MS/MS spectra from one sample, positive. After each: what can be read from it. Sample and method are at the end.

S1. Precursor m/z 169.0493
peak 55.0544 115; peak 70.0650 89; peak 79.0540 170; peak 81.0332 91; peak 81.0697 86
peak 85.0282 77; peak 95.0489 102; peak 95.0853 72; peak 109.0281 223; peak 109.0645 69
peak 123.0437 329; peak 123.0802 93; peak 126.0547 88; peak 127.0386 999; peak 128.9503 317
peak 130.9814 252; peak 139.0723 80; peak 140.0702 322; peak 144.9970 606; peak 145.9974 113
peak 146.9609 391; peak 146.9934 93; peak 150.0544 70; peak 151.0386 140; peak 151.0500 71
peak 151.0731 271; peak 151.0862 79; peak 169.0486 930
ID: Ion formula probably C8H9O4+. A better scan would help confirm this. Retention 0.5 min.

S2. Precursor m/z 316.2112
peak 57.0699 40 C4H9+; peak 67.0542 24; peak 81.0697 49 C6H9+; peak 83.0852 36; peak 84.0807 44 C5H10N+
peak 85.0646 65 C5H9O+; peak 95.0489 33; peak 95.0853 38; peak 99.0436 47 C5H7O2+; peak 102.0911 196 C5H12NO+
peak 115.0386 67 C5H7O3+; peak 116.0703 48 C5H10NO2+; peak 116.1065 31; peak 118.0858 77 C5H12NO2+; peak 121.0279 29
peak 123.1164 85 C9H15+; peak 128.1067 25; peak 144.0650 29; peak 159.0648 221 C7H11O4+; peak 176.0914 251 C7H14NO4+
peak 184.1690 25; peak 216.1225 999 C10H18NO4+; peak 217.1255 72; peak 260.1478 24; peak 271.0471 25
peak 316.2106 916 C16H30NO5+ precursor
ID: [M+H]+ of C16H29NO5; best candidate, uncertain: COC(=O)CCC(=O)OCCN1C(C)(C)CC(O)CC1(C)C. Retention 0.6 min.
Possible structures for C16H29NO5 [M+H]+ (probability): COC(=O)CCC(=O)OCCN1C(C)(C)CC(O)CC1(C)C (0.64); C=C(CC(=O)OC)OOCCN1C(C)(C)CC(O)CC1(C)C (0.06); COC(=O)CCC(=O)OCCN1C(C)(C)CCC(O)C1(C)C (0.03); none of these (0.27)

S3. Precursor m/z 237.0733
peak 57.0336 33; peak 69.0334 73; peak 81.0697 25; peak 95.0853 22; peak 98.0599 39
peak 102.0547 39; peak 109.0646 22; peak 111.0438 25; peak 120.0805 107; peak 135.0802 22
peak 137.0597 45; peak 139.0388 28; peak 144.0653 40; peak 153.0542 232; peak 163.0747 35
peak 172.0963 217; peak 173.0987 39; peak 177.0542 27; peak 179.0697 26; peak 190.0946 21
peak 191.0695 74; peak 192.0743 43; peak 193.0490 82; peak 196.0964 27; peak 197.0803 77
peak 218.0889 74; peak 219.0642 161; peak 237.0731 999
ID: Small ions: 153.0542 C8H9O3+, 144.0653 C6H10NO3+, 139.0388 C7H7O3+, 137.0597 C8H9O2+, 135.0802 C9H11O+, 111.0438 C6H7O2+, 109.0646 C7H9O+, 102.0547 C4H8NO2+, 98.0599 C5H8NO+, 95.0853 C7H11+, 81.0697 C6H9+, 69.0334 C4H5O+, 57.0336 C3H5O+. Retention 0.6 min.

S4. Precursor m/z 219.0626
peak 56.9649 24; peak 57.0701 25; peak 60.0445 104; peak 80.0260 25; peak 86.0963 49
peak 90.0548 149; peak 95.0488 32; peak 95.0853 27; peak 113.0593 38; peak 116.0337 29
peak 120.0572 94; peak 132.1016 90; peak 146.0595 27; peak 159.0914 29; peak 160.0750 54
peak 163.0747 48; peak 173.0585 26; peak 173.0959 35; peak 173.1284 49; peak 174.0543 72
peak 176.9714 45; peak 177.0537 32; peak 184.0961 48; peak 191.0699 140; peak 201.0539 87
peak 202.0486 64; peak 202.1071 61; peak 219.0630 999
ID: Small ions: 116.0337 C4H6NO3+, 113.0593 C6H9O2+, 95.0853 C7H11+, 95.0488 C6H7O+, 90.0548 C3H8NO2+, 86.0963 C5H12N+, 60.0445 C2H6NO+, 57.0701 C4H9+. Commonly read as 86.0963 (leucine or isoleucine immonium), though other structures fit. Retention 0.6 min.

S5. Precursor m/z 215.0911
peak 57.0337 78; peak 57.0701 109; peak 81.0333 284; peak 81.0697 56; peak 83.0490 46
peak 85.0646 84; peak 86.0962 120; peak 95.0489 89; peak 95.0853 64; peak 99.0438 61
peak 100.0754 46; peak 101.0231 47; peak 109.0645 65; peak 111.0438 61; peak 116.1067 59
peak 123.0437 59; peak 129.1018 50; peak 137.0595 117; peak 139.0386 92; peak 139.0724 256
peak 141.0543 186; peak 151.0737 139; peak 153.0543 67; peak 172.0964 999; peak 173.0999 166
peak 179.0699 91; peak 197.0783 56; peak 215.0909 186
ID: Small ions: 153.0543 C8H9O3+, 141.0543 C7H9O3+, 139.0386 C7H7O3+, 137.0595 C8H9O2+, 123.0437 C7H7O2+, 111.0438 C6H7O2+, 109.0645 C7H9O+, 99.0438 C5H7O2+, 95.0853 C7H11+, 95.0489 C6H7O+, 85.0646 C5H9O+, 81.0697 C6H9+, 81.0333 C5H5O+, 57.0701 C4H9+, 57.0337 C3H5O+. Retention 0.6 min.

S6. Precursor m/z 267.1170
peak 57.0700 27; peak 67.0542 32; peak 69.0698 32; peak 81.0700 33; peak 83.0489 23
peak 90.9475 21; peak 93.0696 29; peak 95.0853 42; peak 97.0260 25; peak 109.1008 27
peak 123.0435 38; peak 136.0615 301 C5H6N5+; peak 139.0387 25; peak 173.0542 38; peak 175.0697 57
peak 205.0804 999 C6H10N6NaO+; peak 206.0837 40; peak 216.8904 22; peak 235.0572 49; peak 237.1063 122 C7H14N6NaO2+
peak 244.8851 38; peak 245.0479 33; peak 249.0743 30; peak 257.0435 22; peak 267.1169 39 C8H16N6NaO3+ precursor
ID: Ion C8H16N6NaO3+, likely [M+Na]+ of C8H16N6O3; structure open. Retention 0.7 min.
Possible structures for C8H16N6O3 [M+Na]+ (probability): COCN(COC)c1nc(N)nc(NCO)n1 (0.47); COCNc1nc(NCO)nc(NCOC)n1 (0.10); COCNc1nc(N)nc(N(CO)COC)n1 (0.05); none of these (0.38)

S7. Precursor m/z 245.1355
peak 70.0649 57 C4H8N+; peak 81.0697 55; peak 91.0542 32; peak 93.0697 34; peak 95.0852 32
peak 105.0695 32; peak 107.0853 38; peak 119.0854 34; peak 120.0805 55; peak 121.0280 37
peak 121.1010 35; peak 133.1006 44; peak 139.0386 48; peak 139.0724 110; peak 147.1165 32
peak 151.0723 760; peak 153.0882 49; peak 161.1322 39; peak 163.0723 123 C6H7N6+; peak 163.1477 31
peak 165.0879 999 C6H9N6+; peak 176.9712 48; peak 181.0834 110 C6H9N6O+; peak 183.0985 82 C6H11N6O+; peak 195.0985 610 C7H11N6O+
peak 213.1088 71 C7H13N6O2+; peak 227.0690 33; peak 227.1245 162 C8H15N6O2+
ID: Ion formula probably C8H17N6O3+. Retention 0.7 min.
Possible structures for C8H16N6O3 [M+H]+ (probability): COCNc1nc(NCO)nc(NCOC)n1 (0.30); COCN(COC)c1nc(N)nc(NCO)n1 (0.18); none of these (0.52)

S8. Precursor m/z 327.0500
peak 55.9347 32; peak 57.0700 23; peak 62.0602 162; peak 67.0543 24; peak 69.0695 20
peak 70.0649 24; peak 81.0698 24; peak 83.0856 20; peak 86.0599 47; peak 95.0853 57 C7H11+
peak 107.0853 24; peak 119.0471 20; peak 121.0258 84 C5H6NaO2+; peak 130.0489 18; peak 130.9769 56 C2H4NaO3S+
peak 142.9769 27 C3H4NaO3S+; peak 152.0563 627; peak 153.0602 32; peak 170.0002 89; peak 219.0623 465 C10H12NaO4+
peak 221.0772 25; peak 257.0439 210 C9H14NaO5S+; peak 265.0500 50 C11H14NaO4S+; peak 268.0366 143 C10H13NaO5S+•; peak 275.0538 118
peak 283.0601 17; peak 285.0734 39; peak 327.0498 999 C12H16NaO7S+ precursor
ID: Ion C12H16NaO7S+, likely [M+Na]+ of C12H16O7S; structure open. Retention 0.7 min.

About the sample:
Organism: Alternaria
Acquired on: Q Exactive
Sample: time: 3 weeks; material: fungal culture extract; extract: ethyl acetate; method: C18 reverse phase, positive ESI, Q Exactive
Project: Chemical and Genetic Fungal Diversity
Tags: LCMS, ALTERNARIA
MassIVE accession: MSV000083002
